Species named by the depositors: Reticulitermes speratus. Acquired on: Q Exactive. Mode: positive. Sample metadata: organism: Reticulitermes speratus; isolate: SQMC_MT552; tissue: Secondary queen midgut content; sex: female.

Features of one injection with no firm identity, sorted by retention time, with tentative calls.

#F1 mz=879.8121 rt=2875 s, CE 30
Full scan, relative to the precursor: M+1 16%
67.0553:29[C5H7+] 69.0709:44[C5H9+] 70.0738:11 71.0864:36[C5H11+] 72.0897:9 79.0551:8[C6H7+] 81.0708:49[C6H9+] 82.0741:17 83.0866:48[C6H11+] 84.0897:8 85.1018:20[C6H13+] 86.1054:9 93.0703:8[C7H9+] 95.0864:64[C7H11+] 96.0896:25 97.1020:34[C7H13+] 98.1055:10 109.1021:39[C8H13+] 110.1052:15 111.1178:28[C8H15+] 121.1020:29[C9H13+] 122.1049:17 123.1174:18[C9H15+] 135.1173:22[C10H15+] 136.1212:14 149.1333:13[C11H17+] 239.2383:9[C16H31O+] 265.2537:19[C18H33O+] 266.2570:18 577.5201:28[C37H69O4+] 578.5233:70 579.5264:100 580.5284:25 604.5376:24 605.5413:38[C38H71NO4+•] 606.5473:12
Call: Ion formula probably C54H107N2O6+. This ion alone may not settle the call.

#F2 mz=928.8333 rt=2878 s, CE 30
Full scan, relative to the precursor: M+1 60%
67.0551:20[C5H7+] 69.0706:49[C5H9+] 81.0707:94[C6H9+] 95.0863:100[C7H11+] 97.1018:36[C7H13+] 97.9416:22 109.1021:53[C8H13+] 121.1010:38[C9H13+] 123.1173:46[C9H15+] 135.1170:44[C10H15+] 314.9312:24 601.5218:32[C39H69O4+]
Call: Ion formula probably C59H110NO6+.

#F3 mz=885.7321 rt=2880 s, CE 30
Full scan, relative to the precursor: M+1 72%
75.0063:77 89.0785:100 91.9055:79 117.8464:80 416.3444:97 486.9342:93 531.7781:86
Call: Composition C54H102KO6+; not identified further. This ion alone may not settle the call. Some main peaks are unassigned, so the spectrum may be mixed.

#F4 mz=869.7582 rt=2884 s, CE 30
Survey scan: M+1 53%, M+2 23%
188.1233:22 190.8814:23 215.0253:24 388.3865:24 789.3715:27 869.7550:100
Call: Composition C54H102NaO6+; not identified further. This ion alone may not settle the call. Some main peaks are unassigned, so the spectrum may be mixed.

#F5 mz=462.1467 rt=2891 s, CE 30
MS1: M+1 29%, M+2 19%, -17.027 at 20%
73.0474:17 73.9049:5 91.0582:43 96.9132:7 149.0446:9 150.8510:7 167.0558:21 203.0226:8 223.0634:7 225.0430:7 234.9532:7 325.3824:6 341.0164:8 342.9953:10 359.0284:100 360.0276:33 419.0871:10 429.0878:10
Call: Reads as siloxane background ion.

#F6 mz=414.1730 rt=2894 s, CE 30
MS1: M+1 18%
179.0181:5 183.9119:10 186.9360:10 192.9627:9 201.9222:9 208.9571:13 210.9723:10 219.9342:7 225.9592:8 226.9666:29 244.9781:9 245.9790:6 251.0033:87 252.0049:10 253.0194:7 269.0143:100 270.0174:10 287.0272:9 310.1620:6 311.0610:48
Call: Likely iron adduct ion: FeC16H38O6S+.

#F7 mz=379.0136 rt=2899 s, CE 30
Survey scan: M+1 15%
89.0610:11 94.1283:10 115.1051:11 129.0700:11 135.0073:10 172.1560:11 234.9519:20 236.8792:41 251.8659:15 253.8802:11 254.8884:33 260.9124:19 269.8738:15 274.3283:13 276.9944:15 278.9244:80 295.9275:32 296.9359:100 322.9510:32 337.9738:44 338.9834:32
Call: Reads as inorganic or metal-containing ion.

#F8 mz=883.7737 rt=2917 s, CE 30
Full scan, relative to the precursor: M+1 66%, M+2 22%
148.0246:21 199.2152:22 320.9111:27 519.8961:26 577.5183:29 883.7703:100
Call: Composition C55H104NaO6+; not identified further. This ion alone may not settle the call.

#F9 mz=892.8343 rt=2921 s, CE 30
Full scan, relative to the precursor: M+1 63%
86.9720:63 95.0865:73[C7H11+] 109.1023:100[C8H13+] 353.0884:79
Call: Ion formula probably C56H110NO6+.

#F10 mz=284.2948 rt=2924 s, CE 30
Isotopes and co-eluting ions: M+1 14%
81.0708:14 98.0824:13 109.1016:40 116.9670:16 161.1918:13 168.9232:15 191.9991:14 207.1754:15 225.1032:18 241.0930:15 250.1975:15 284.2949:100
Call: Ion formula probably C18H38NO+.

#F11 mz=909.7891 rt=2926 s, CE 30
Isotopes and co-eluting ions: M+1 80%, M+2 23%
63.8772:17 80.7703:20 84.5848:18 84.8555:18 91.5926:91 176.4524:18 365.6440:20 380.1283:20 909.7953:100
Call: Composition C57H106NaO6+; not identified further. This ion alone may not settle the call. Some main peaks are unassigned, so the spectrum may be mixed.

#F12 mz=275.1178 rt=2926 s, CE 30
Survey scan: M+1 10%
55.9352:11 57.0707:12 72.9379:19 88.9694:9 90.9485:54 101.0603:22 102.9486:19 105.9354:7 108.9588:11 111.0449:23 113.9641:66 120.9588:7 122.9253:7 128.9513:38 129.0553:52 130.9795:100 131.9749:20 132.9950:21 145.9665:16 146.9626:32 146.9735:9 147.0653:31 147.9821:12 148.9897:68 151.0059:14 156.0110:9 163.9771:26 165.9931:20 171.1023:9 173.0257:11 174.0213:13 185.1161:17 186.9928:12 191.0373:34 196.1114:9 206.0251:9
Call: Likely iron adduct ion: FeC11H25NO3+.

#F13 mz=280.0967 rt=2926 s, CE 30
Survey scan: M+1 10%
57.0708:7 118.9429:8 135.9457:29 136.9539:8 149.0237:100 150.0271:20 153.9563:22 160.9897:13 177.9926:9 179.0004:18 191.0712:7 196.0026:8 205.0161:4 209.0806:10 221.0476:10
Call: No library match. Ranked ion formulas (unconfirmed): C17H14NO3+, score 0.38.

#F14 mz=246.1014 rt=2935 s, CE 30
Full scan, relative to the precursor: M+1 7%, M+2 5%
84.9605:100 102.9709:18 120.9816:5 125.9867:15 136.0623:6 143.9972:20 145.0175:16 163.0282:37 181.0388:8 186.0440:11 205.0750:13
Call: Likely calcium adduct ion: CaC9H20NO4+.

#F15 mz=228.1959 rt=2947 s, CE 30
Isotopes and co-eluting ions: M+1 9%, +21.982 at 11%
55.0549:21[C4H7+] 67.0549:19[C5H7+] 69.0706:23[C5H9+] 71.0499:16[C4H7O+] 81.0707:54[C6H9+] 83.0862:41[C6H11+] 84.9605:100 93.0703:13[C7H9+] 95.0864:97[C7H11+] 97.0653:13[C6H9O+] 97.1017:40[C7H13+] 102.9709:19 109.0656:16[C7H9O+] 109.1018:83[C8H13+] 111.0811:14[C7H11O+] 116.9520:24 117.9600:13 119.0864:13[C9H11+] 119.9758:13 121.1016:15[C9H13+] 123.0808:18[C8H11O+] 123.1170:19[C9H15+] 125.9868:13 133.1016:19[C10H13+ (loss of C3H13NO2)] 134.9619:17 143.9977:22 145.0168:13 151.1122:15[C10H15O+ (loss of C3H11NO)] 160.0063:18 163.0283:20 163.9653:35 169.1226:17[C10H17O2+ (loss of C3H9N)] 175.1485:57[C13H19+ (loss of 2 H2O + NH3)] 193.1590:39[C13H21O+ (loss of H2O + NH3)] 211.1704:24[C13H23O2+ (loss of NH3)] 228.1963:14[C13H26NO2+ precursor]
Call: Composition C13H26NO2+; not identified further.

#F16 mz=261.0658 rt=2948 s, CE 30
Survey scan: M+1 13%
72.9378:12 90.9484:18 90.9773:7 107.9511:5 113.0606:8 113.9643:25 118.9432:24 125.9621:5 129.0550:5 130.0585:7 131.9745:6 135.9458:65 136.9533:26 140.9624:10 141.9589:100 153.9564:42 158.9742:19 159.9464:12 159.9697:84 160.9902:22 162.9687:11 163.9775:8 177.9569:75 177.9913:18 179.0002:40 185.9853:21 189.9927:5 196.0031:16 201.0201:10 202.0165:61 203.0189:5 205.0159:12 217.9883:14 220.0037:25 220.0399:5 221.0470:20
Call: Likely iron adduct ion: FeC9H19NO4+.
